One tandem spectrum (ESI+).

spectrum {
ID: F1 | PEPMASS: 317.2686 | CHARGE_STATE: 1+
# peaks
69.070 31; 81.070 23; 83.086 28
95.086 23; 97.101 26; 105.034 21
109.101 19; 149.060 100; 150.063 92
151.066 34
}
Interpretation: The ion is C18H37O4+. A better scan would help confirm this. Retention time: 300 s.

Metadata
Species: Homo sapiens
Acquired on: Q Exactive
Study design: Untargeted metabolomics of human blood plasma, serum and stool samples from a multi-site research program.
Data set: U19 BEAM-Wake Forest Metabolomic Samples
